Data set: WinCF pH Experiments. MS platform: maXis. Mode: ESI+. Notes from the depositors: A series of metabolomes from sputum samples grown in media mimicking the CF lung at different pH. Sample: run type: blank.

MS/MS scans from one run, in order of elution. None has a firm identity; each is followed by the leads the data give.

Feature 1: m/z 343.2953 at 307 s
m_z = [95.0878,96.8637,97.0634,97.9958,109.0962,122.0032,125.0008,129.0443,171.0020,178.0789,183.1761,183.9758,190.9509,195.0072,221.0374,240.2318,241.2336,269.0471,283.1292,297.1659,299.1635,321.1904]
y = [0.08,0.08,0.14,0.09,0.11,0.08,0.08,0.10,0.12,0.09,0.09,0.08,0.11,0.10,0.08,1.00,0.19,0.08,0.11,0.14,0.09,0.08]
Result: The ion is C19H39N2O3+.

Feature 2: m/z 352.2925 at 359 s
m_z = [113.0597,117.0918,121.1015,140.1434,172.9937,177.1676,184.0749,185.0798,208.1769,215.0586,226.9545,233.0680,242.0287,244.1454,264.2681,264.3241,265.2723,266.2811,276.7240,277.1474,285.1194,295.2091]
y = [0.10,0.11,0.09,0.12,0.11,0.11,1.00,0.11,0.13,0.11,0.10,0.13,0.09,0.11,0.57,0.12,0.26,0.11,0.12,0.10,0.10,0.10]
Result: Low-mass fragments fit 140.1434 C9H18N+, 121.1015 C9H13+, 117.0918 C6H13O2+. Formula: undetermined. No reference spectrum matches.

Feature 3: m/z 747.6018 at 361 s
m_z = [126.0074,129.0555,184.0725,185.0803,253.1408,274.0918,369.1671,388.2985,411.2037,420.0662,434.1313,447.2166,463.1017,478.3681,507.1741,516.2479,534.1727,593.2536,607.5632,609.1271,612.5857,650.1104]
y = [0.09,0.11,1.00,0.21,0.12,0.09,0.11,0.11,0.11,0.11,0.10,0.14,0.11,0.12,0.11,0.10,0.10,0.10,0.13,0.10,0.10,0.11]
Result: Tentative composition C41H84N2O7P+. (p = 0.80).
Assigned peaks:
- 129.0555 C6H9O3+
- 185.0803 C9H13O4+
- 478.3681 C25H53NO5P+
- 607.5632 C39H75O4+

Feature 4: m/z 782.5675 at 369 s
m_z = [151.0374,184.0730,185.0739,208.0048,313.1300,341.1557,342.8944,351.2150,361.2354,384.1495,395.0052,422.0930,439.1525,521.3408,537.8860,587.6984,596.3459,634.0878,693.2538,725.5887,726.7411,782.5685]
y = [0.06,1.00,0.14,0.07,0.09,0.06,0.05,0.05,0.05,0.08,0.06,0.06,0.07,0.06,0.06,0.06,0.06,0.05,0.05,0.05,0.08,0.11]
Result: Probably PC 36:4, C44H80NO8P, as [M+H]+. (p = 0.74).
Assigned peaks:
- 351.2150 C20H31O5+
- 361.2354 C22H33O4+
- 521.3408 C30H50O5P+
- 782.5685 precursor

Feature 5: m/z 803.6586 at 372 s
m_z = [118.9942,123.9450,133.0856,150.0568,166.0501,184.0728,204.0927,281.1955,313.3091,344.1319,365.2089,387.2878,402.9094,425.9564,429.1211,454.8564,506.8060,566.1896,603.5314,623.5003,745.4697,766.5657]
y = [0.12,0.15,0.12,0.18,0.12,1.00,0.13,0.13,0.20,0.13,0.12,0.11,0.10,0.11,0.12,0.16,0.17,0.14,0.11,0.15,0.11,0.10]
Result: Tentative composition C45H92N2O7P+.
Assigned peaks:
- 166.0501 C8H8NO3+
- 313.3091 C20H41O2+
- 387.2878 C25H39O3+
- 623.5003 C34H72O7P+

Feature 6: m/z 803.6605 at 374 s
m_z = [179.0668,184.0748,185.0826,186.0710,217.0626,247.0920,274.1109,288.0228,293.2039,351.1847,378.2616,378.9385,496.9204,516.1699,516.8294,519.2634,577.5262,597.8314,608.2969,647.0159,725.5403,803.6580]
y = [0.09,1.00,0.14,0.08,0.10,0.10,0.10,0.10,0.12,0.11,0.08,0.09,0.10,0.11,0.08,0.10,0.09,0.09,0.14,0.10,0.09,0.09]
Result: Tentative composition C45H92N2O7P+.
Assigned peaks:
- 217.0626 C9H14O4P+
- 378.2616 C22H36NO4+
- 577.5262 C36H69N2O3+
- 803.6580 precursor

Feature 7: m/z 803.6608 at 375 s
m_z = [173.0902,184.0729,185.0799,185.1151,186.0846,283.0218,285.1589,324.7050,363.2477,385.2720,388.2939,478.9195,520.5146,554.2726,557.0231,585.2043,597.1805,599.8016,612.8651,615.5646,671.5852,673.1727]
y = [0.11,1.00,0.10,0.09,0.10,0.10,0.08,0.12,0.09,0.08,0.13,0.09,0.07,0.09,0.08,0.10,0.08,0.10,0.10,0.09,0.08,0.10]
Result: Tentative composition C45H92N2O7P+.
Assigned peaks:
- 185.0799 C9H13O4+

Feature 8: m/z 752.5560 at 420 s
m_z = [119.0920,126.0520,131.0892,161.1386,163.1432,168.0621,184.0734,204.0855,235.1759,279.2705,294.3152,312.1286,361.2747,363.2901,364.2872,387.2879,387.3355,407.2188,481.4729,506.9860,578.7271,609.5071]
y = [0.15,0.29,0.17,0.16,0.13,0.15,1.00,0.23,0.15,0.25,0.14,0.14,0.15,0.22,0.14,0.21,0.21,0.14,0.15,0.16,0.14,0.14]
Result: Tentative composition C43H79NO7P+.

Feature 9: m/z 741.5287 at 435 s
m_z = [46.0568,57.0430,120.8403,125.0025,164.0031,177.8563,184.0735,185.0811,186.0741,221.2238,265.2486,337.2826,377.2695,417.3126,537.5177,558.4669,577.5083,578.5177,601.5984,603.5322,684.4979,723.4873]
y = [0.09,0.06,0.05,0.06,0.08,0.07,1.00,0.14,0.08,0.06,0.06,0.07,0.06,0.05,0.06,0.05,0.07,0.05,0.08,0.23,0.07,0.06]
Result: Tentative composition C41H75NO8P+. What was isolated is the M+1 isotope of that ion. (p = 0.70)

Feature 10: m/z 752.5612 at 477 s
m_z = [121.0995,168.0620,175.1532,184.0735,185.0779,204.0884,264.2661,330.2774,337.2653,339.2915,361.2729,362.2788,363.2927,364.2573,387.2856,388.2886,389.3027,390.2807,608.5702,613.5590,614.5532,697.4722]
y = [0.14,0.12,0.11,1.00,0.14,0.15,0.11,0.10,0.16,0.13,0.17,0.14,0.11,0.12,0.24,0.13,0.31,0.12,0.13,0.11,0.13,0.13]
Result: Tentative composition C43H79NO7P+. Class: Glycerophospholipids. (p = 0.74).
Assigned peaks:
- 330.2774 C22H36NO+
- 339.2915 C24H37N+•
- 361.2729 C23H37O3+
- 362.2788 C23H38O3+•
- 363.2927 C26H37N+•
- 389.3027 C25H41O3+
- 390.2807 C27H36NO+

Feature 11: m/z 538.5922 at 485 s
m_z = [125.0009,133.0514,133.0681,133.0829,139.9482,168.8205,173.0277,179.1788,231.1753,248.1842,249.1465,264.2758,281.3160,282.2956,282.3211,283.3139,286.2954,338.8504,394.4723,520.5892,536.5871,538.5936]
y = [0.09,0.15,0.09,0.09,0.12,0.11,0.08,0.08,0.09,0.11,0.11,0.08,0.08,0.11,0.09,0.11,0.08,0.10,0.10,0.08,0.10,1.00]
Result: Tentative composition C36H76NO+.

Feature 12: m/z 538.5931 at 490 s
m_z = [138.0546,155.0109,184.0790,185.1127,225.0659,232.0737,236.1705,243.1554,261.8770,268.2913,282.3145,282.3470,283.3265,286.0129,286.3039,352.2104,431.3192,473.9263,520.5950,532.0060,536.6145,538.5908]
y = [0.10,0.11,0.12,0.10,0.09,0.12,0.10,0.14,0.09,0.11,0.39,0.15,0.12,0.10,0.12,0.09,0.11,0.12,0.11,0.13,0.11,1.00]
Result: Tentative composition C36H76NO+.

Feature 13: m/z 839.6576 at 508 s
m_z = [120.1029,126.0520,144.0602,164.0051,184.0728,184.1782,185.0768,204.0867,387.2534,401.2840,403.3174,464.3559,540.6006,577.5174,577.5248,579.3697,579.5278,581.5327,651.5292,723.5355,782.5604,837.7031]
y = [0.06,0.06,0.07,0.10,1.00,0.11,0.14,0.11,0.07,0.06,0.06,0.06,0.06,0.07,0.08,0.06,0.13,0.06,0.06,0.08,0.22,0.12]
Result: A weak lead: PC O-40:5, C48H88NO7P, [M+NH4]+. This scan alone may not settle the call. (p = 0.68).
Assigned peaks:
- 401.2840 C29H37O+
- 723.5355 C42H76O7P+

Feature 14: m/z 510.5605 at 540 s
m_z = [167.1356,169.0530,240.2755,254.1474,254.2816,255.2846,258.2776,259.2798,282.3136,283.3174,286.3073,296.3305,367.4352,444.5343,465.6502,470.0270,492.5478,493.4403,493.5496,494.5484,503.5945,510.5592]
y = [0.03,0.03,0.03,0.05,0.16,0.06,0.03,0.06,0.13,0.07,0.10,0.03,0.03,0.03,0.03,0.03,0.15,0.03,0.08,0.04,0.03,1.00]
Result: Tentative composition C34H72NO+.

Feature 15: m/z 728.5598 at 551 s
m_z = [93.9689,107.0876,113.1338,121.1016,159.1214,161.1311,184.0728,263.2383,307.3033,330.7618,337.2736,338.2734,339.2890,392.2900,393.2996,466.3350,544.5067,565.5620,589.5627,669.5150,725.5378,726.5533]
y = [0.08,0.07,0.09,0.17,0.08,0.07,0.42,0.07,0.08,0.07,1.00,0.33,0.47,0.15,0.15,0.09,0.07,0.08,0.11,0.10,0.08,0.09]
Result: Likely formula C41H78NO7P ([M+H]+, ion C41H79NO7P+). Class: Glycerophospholipids. (p = 0.98).
Assigned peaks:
- 121.1016 C9H13+
- 263.2383 C18H31O+
- 337.2736 C21H37O3+
- 339.2890 C21H39O3+
- 392.2900 C20H43NO4P+
- 393.2996 C24H41O4+
- 544.5067 C36H66NO2+

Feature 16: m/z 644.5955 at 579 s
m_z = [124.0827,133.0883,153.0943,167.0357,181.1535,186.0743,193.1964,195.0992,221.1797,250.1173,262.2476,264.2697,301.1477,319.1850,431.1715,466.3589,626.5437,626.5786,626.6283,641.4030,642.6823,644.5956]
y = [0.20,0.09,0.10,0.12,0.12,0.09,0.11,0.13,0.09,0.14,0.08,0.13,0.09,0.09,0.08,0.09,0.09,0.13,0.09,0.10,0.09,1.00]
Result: Tentative composition C40H79NNaO3+. Another ion of the same compound would help confirm this.

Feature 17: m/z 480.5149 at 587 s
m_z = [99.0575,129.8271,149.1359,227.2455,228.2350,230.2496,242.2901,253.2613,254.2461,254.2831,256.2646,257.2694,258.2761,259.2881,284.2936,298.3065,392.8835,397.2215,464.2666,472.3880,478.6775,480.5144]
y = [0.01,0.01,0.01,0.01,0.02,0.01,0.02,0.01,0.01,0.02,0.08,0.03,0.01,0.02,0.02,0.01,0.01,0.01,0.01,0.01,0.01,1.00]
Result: Tentative composition C32H66NO+.

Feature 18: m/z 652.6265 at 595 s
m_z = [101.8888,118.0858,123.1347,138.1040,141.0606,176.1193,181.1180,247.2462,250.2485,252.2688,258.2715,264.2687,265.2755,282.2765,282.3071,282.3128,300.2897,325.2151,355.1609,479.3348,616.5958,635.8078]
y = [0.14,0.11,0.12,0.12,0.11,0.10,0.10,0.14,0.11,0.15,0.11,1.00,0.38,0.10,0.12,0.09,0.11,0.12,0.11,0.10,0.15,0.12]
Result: Probably Cer 41:1;O3, C41H81NO4, as [M+H]+. (p = 0.74).
Assigned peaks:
- 118.0858 C5H12NO2+
- 176.1193 C12H16O+•
- 252.2688 C17H34N+
- 264.2687 C18H34N+
- 300.2897 C18H38NO2+

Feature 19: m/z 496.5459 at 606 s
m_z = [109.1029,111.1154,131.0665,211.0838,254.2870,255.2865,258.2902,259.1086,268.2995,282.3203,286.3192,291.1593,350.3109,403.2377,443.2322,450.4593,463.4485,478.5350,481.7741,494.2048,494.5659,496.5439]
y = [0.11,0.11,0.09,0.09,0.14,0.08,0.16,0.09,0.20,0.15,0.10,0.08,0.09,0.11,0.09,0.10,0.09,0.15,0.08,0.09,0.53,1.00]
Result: Tentative composition C33H70NO+. This scan alone may not settle the call.

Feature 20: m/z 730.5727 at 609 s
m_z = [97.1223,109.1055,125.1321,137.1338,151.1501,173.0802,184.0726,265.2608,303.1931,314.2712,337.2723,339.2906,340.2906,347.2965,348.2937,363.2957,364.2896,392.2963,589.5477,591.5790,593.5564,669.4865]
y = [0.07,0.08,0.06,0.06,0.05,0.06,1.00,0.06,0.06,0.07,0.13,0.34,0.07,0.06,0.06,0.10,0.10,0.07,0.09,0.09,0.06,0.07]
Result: Tentative composition C41H81NO7P+. Class: Glycerophospholipids. (p = 0.77).
Assigned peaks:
- 125.1321 C9H17+
- 173.0802 C8H13O4+
- 303.1931 C19H27O3+
- 337.2723 C21H37O3+
- 339.2906 C21H39O3+
- 392.2963 C27H38NO+

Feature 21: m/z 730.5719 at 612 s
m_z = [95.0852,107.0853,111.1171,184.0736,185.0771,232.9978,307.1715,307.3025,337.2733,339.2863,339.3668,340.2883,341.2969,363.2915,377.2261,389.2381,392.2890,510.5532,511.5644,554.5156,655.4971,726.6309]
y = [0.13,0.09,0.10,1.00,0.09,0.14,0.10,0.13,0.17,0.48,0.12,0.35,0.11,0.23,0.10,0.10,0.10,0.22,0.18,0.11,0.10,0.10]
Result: Tentative composition C41H81NO7P+. This scan alone may not settle the call. (p = 0.79).
Assigned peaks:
- 95.0852 C7H11+
- 107.0853 C8H11+
- 111.1171 C8H15+
- 337.2733 C21H37O3+
- 392.2890 C24H40O4+•
- 554.5156 C34H68NO4+

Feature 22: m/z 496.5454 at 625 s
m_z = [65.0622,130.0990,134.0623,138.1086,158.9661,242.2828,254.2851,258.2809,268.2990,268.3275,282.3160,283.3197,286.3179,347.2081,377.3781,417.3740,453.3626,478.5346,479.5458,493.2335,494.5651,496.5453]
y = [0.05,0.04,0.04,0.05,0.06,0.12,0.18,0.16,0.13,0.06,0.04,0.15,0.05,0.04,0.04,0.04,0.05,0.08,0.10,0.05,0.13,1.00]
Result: Tentative composition C33H70NO+.
